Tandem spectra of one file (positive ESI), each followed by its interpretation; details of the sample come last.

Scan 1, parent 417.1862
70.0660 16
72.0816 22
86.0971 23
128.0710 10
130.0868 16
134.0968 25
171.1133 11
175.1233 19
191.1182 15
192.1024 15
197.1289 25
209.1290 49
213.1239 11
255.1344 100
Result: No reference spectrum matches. Tentative formulas, best first: C18H29N2O9+ (score 0.67, explains 100%). If C18H29N2O9+: assigned ions: 255.1344 C12H19N2O4+, 213.1239 C10H17N2O3+, 209.1290 C11H17N2O2+, 197.1289 C10H17N2O2+, 192.1024 C11H14NO2+, 191.1182 C11H15N2O+, 175.1233 C11H15N2+, 171.1133 C8H15N2O2+, 134.0968 C9H12N+, 130.0868 C6H12NO2+, 128.0710 C6H10NO2+, 86.0971 C5H12N+, 72.0816 C4H10N+, 70.0660 C4H8N+. Precursor loses C6H10O5 to 255.1344. It comes off at 5.9 min.

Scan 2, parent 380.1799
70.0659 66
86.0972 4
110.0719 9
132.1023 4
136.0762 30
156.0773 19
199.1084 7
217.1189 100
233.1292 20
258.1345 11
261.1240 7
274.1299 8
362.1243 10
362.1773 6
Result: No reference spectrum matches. Formula: undetermined. By mass alone: 156.0773 C6H10N3O2+, 136.0762 C8H10NO+, 110.0719 C5H8N3+, 70.0659 C4H8N+. It comes off at 5.9 min.

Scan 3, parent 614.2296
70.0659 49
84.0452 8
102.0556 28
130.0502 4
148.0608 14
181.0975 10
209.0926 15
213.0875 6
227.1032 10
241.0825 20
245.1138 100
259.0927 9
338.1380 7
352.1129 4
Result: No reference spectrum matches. Formula: undetermined. By mass alone: 102.0556 C4H8NO2+, 84.0452 C4H6NO+, 70.0659 C4H8N+. It comes off at 5.9 min.

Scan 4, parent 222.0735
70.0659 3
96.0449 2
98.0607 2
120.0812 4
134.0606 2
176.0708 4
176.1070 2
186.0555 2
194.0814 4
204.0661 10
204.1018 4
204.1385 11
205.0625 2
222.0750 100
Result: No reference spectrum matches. Formula: undetermined. By mass alone: 120.0812 C8H10N+, 98.0607 C5H8NO+, 96.0449 C5H6NO+, 70.0659 C4H8N+. It comes off at 5.9 min.

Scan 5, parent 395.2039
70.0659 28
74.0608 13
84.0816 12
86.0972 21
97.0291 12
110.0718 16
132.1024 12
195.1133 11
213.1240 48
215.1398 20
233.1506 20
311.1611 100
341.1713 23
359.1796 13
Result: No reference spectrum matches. Tentative formulas, best first: C17H27N6O5+ (score 0.25, explains 88%). By mass alone: 132.1024 C6H14NO2+, 110.0718 C5H8N3+, 97.0291 C5H5O2+, 86.0972 C5H12N+, 84.0816 C5H10N+, 74.0608 C3H8NO+, 70.0659 C4H8N+. It comes off at 5.9 min.

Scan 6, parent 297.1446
70.0660 35 C4H8N+
86.0971 20 C5H12N+
110.0607 24 C6H8NO+
110.0719 36
152.0824 26
156.0774 31
165.1028 21 C9H13N2O+
180.0779 19 C10H12O3+•
234.1130 27 C13H16NO3+ (loss of CH5NO2)
256.0503 15
262.1075 25
279.1391 22
280.1184 29 C14H18NO5+ (loss of NH3)
297.1474 100 precursor
Result: Best ion formula, uncertain: C14H21N2O5+. Estimated probability 0.55. It comes off at 5.9 min.

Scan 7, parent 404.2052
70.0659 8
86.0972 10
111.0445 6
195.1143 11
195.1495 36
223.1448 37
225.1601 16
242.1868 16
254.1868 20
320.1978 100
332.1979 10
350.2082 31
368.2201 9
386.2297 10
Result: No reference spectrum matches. Formula: undetermined. By mass alone: 111.0445 C6H7O2+, 86.0972 C5H12N+, 70.0659 C4H8N+. It comes off at 5.9 min.

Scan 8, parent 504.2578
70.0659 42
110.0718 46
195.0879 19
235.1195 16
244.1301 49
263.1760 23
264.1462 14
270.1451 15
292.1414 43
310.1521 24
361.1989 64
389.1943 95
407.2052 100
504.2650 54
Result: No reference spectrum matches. Formula: undetermined. By mass alone: 110.0718 C5H8N3+, 70.0659 C4H8N+. It comes off at 5.9 min.

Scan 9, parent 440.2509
70.0659 23 C4H8N+
110.0719 22 C5H8N3+
144.1024 44 C7H14NO2+
156.0772 100 C6H10N3O2+
173.0927 10 C7H13N2O3+
195.1133 15 C10H15N2O2+
201.1240 8 C9H17N2O3+
248.1039 7 C12H14N3O3+
257.1864 7 C13H25N2O3+
269.1616 17 C12H21N4O3+
270.1451 8 C12H20N3O4+
290.1151 7
293.1873 15 C16H25N2O3+
422.2090 9
Result: C20H34N5O6+; most likely C20H33N5O6 as [M+H]+. No structure assigned. Estimated probability 0.82. It comes off at 5.9 min.

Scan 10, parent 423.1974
70.0659 17 C4H8N+
86.0972 28 C5H12N+
164.1074 9 C10H14NO+
214.0658 11
221.1290 11 C12H17N2O2+
226.0713 12 C10H12NO5+
260.0708 10
261.0873 15
325.0983 49
339.1556 100 C16H23N2O6+ (loss of CH8O4)
369.1660 14 C17H25N2O7+ (loss of 3 H2O)
377.1294 47
387.1762 16
405.1848 9
Result: C17H31N2O10+; most likely C17H30N2O10 as [M+H]+. No structure assigned. Likely class: Carboxylic acids and derivatives. This scan alone may not settle the call. Estimated probability 0.85. It comes off at 5.9 min.
Candidates for C17H30N2O10 [M+H]+, with the chance of each: 11% CC(C)CC(NCC(=O)C(O)C(O)C(O)CO)C(=O)NC(CCC(=O)O)C(=O)O (in silico); 4% N-Fructosyl isoleucylglutamate, CCC(C)C(NCC1(O)OCC(O)C(O)C1O)C(=O)NC(CCC(=O)O)C(=O)O; 3% CCC(C)C(NCC(=O)C(O)C(O)C(O)CO)C(=O)NC(CCC(=O)O)C(=O)O (in silico); 82% something else

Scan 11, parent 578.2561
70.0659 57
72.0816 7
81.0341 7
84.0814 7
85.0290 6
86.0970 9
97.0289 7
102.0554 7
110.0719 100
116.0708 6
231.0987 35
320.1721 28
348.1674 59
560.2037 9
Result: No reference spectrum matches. Formula: undetermined. By mass alone: 116.0708 C5H10NO2+, 110.0719 C5H8N3+, 102.0554 C4H8NO2+, 97.0289 C5H5O2+, 86.0970 C5H12N+, 85.0290 C4H5O2+, 84.0814 C5H10N+, 81.0341 C5H5O+, 72.0816 C4H10N+, 70.0659 C4H8N+. It comes off at 5.9 min.

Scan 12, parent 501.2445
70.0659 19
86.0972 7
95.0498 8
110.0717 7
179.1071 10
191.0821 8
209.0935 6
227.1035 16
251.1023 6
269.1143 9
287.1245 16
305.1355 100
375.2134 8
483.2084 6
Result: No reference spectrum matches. Tentative formulas, best first: C23H37N2O10+ (score 0.38, explains 88%). By mass alone: 110.0717 C5H8N3+, 95.0498 C6H7O+, 86.0972 C5H12N+, 70.0659 C4H8N+. It comes off at 5.9 min.

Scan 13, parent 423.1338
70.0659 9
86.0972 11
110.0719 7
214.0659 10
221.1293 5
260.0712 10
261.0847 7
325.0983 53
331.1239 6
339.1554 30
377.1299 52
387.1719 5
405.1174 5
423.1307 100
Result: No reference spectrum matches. Tentative formulas, best first: C18H23N4O6S+ (score 0.11, explains 89%). Precursor loses CH2O2 to 377.1299. By mass alone: 110.0719 C5H8N3+, 86.0972 C5H12N+, 70.0659 C4H8N+. It comes off at 5.9 min.

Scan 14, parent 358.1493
70.0659 40 C4H8N+
86.0971 10 C5H12N+
144.1026 2 C7H14NO2+
148.0608 3 C5H10NO4+
183.1496 27
196.0974 3 C10H14NO3+
211.1445 8
245.1137 32
261.1448 6
274.1284 2
292.1399 3 C12H22NO7+ (loss of C4H2O)
322.1278 2
340.1395 33 C16H22NO7+ (loss of H2O)
358.1501 100 precursor
Result: Best ion formula, uncertain: C16H24NO8+. This ion alone may not settle the call. Estimated probability 0.85. It comes off at 5.9 min.

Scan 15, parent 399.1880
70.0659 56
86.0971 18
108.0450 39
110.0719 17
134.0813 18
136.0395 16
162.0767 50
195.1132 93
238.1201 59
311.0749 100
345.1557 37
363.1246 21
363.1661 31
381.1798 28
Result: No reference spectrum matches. Formula: undetermined. Precursor loses H2O to 381.1798. By mass alone: 162.0767 C6H12NO4+, 136.0395 C7H6NO2+, 134.0813 C5H12NO3+, 110.0719 C5H8N3+, 108.0450 C6H6NO+, 86.0971 C5H12N+, 70.0659 C4H8N+. It comes off at 5.9 min.

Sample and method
Source given for the study: cereal vinegar sediment (food)
Mass spectrometer: Q Exactive HF-X
Run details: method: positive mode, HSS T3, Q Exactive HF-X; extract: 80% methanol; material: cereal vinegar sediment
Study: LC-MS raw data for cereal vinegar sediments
